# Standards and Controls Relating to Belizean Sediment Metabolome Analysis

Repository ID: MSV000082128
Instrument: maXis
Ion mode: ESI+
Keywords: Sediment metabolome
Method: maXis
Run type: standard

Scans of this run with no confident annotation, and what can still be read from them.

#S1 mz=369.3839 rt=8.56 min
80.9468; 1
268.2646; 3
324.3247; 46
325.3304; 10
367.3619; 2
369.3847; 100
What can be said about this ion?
Precursor loses C2H7N to 324.3247. Formula candidates: C23H49N2O+ (score 0.33, explains 46%). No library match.

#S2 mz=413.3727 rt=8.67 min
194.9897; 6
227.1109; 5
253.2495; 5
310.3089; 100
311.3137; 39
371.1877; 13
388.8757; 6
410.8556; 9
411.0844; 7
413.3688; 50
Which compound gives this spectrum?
Best ion formula, uncertain: C24H49N2O3+.
Peak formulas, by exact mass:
- 310.3089: C20H40NO+
- 413.3688: C24H49N2O3+ precursor

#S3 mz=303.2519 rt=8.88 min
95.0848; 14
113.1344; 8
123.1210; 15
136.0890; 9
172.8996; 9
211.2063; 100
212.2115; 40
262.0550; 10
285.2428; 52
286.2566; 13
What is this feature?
Ion formula C17H35O4+; adduct and structure open.

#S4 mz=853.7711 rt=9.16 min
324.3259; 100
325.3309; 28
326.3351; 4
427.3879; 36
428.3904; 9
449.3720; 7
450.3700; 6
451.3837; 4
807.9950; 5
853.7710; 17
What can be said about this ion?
Best ion formula, uncertain: C50H101N4O6+.

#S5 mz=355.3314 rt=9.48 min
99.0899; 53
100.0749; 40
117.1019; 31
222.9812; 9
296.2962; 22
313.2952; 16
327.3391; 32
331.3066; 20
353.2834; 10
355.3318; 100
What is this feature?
No formula scored well. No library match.

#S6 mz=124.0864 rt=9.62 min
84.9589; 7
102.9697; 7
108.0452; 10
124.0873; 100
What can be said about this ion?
Best ion formula, uncertain: C6H10N3+.

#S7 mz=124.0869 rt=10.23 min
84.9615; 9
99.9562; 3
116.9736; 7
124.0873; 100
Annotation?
Best ion formula, uncertain: C6H10N3+.

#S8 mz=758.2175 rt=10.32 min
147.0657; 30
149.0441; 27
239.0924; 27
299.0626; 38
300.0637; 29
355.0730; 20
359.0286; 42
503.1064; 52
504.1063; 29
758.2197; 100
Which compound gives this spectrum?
Reads as siloxane background ion. A better scan would help confirm this.
